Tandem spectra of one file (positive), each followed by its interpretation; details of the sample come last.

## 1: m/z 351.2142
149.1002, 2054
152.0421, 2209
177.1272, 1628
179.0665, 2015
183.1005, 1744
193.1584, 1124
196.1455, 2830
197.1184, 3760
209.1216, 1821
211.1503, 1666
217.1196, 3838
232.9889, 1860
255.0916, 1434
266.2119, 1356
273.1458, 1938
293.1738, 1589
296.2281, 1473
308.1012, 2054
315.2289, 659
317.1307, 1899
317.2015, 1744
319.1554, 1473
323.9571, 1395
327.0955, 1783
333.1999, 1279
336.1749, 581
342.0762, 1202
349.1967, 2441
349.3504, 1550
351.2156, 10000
Ion formula probably C18H32NaO5+. Another ion of the same compound would help confirm this. tR 4.5 min.

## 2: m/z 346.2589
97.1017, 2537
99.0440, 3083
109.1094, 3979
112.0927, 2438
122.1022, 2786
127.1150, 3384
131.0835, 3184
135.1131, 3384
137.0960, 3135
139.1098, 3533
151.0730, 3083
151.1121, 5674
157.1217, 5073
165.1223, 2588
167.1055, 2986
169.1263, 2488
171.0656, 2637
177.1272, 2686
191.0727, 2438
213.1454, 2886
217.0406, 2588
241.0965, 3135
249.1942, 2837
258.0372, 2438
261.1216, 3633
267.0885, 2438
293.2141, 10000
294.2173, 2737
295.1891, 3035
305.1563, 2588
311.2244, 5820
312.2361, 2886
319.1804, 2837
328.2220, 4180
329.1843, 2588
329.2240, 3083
Ion formula probably C18H36NO5+. Another ion of the same compound would help confirm this. Some main peaks are unassigned, so the spectrum may be mixed. tR 4.6 min.

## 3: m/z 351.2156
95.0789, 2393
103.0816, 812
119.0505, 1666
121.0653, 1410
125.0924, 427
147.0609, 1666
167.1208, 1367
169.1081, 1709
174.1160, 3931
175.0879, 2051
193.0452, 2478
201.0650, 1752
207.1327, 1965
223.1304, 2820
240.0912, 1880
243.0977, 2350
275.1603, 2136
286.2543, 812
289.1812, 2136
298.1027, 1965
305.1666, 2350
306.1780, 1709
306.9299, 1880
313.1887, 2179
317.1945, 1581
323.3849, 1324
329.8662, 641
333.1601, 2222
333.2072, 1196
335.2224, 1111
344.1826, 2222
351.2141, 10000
Ion formula probably C18H32NaO5+. Another ion of the same compound would help confirm this. Some main peaks are unassigned, so the spectrum may be mixed. tR 4.6 min.

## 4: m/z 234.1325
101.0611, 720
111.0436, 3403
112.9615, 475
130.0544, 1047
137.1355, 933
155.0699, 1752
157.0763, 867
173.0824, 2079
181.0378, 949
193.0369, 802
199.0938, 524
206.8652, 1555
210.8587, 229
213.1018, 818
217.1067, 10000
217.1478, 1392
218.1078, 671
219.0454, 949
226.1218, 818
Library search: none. No confident formula. Mass differences fit NH3 to 217.1067. tR 4.7 min.

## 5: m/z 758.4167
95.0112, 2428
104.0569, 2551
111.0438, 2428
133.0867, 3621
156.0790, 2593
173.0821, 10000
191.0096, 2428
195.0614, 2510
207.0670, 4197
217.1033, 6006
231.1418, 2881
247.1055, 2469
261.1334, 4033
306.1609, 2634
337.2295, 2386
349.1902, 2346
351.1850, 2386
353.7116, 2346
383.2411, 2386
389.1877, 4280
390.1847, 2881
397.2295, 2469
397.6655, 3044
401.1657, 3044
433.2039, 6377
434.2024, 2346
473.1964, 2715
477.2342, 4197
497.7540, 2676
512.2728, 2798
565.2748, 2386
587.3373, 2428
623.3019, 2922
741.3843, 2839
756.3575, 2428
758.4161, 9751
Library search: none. No confident formula. Low-mass fragments fit 173.0821 C9H9N4+, 111.0438 C6H7O2+. tR 4.5 min.

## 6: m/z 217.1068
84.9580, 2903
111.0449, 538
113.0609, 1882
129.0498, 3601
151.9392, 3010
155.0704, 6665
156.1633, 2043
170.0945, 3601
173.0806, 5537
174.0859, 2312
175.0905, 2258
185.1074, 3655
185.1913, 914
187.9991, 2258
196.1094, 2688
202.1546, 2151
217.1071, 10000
Ion formula probably C10H17O5+. Another ion of the same compound would help confirm this. tR 4.7 min.

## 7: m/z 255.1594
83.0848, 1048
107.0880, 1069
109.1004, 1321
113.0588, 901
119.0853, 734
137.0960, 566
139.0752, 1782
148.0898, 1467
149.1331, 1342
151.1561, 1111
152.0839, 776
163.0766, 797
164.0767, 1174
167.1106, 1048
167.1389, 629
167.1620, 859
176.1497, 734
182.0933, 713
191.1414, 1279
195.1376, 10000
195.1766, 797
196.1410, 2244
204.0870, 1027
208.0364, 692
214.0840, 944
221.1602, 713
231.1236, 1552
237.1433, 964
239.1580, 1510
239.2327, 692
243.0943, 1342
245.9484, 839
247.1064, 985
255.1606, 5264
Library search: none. No confident formula. Mass differences fit C2H4O2 to 195.1376, C6H10O4 to 109.1004. Low-mass fragments fit 149.1331 C11H17+, 137.0960 C9H13O+, 119.0853 C9H11+, 83.0848 C6H11+. tR 4.6 min.

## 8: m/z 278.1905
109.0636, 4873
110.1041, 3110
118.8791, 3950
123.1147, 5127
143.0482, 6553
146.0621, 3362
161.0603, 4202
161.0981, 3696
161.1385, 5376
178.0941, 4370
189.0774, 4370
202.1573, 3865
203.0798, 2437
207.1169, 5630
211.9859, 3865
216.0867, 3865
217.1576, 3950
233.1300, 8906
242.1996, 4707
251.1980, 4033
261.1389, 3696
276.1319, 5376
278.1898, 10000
Ion formula probably C20H24N+. This scan alone may not settle the call. Some main peaks are unassigned, so the spectrum may be mixed. tR 4.7 min.

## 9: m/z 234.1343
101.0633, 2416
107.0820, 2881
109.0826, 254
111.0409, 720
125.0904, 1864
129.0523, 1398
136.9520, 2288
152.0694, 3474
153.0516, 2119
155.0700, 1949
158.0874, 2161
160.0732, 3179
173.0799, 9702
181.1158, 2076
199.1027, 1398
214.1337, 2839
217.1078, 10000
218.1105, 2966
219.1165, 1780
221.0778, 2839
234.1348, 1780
Ion formula probably C10H20NO5+. tR 4.5 min.

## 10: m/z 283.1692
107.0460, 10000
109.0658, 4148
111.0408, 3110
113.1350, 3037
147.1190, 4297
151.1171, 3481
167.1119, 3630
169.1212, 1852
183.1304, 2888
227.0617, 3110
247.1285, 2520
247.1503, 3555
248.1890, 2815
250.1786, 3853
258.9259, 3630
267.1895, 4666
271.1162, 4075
Ion formula C19H23O2+; adduct and structure open. This scan alone may not settle the call. Some main peaks are unassigned, so the spectrum may be mixed. tR 4.5 min.

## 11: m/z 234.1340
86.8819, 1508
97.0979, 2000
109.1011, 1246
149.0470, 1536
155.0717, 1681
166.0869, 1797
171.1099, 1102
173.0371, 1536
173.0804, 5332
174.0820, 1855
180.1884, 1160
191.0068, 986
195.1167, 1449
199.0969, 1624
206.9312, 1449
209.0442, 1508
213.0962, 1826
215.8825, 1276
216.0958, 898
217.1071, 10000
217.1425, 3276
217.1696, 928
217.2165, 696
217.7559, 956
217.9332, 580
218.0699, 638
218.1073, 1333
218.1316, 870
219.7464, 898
Ion formula C10H20NO5+; adduct and structure open. tR 4.5 min.

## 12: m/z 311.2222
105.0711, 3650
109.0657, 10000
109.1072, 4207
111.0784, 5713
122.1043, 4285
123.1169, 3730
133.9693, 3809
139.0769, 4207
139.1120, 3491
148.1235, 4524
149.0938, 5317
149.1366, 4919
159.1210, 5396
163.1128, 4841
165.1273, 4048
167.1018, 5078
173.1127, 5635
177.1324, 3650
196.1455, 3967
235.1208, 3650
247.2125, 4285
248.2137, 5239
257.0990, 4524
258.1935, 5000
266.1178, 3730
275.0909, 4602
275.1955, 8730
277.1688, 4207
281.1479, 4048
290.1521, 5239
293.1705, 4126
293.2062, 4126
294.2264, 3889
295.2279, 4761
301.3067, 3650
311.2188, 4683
Ion formula probably C18H31O4+. This scan alone may not settle the call. Some main peaks are unassigned, so the spectrum may be mixed. tR 4.7 min.

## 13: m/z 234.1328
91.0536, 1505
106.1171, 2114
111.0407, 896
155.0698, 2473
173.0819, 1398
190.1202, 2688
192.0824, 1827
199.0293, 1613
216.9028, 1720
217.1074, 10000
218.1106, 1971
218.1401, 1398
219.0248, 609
Ion formula C10H20NO5+; adduct and structure open. This scan alone may not settle the call. tR 4.5 min.
Fragment ions: 91.0536: C7H7+; 155.0698: C8H11O3+ loss of C2H9NO2; 217.1074: C10H17O5+ loss of NH3

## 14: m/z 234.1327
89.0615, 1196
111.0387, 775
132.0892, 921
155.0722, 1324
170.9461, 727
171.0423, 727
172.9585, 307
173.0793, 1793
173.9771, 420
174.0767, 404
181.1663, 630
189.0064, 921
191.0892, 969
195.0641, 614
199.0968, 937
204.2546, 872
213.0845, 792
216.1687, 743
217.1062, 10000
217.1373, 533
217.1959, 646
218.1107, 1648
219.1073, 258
Ion formula C10H20NO5+; adduct and structure open. This scan alone may not settle the call. tR 4.6 min.
Fragment ions: 174.0767: C7H12NO4+ loss of C3H8O; 199.0968: C10H15O4+ loss of H2O + NH3; 217.1062: C10H17O5+ loss of NH3

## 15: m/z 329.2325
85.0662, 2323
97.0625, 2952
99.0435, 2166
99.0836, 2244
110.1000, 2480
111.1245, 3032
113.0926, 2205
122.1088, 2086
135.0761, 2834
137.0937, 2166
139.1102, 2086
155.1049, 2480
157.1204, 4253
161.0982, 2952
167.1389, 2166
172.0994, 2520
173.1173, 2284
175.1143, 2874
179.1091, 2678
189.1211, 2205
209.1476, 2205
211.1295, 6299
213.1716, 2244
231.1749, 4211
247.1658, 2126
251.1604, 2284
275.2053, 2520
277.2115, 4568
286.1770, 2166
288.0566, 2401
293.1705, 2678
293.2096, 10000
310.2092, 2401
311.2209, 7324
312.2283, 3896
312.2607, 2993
Ion formula C18H33O5+; adduct and structure open. Some main peaks are unassigned, so the spectrum may be mixed. tR 4.6 min.

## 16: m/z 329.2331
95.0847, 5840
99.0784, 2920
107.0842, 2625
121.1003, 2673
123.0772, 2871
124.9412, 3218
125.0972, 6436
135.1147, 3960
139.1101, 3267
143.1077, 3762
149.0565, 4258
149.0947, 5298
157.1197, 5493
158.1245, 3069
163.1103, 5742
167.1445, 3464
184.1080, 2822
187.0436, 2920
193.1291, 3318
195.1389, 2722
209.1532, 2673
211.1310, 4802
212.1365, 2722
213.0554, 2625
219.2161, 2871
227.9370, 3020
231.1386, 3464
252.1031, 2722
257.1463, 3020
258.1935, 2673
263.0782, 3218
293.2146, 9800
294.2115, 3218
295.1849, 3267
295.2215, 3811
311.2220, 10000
Ion formula probably C18H33O5+. Some main peaks are unassigned, so the spectrum may be mixed. tR 4.5 min.

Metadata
Organism or sample type: Homo sapiens
Instrument: maXis
Method: C18 reverse phase, ESI positive, maXis
Material: skin swab
Clinical group: psoriasis
Extract: ethanol-water (1:1)
Study: Metabolites of psoriasis vs healthy skin Pilot study
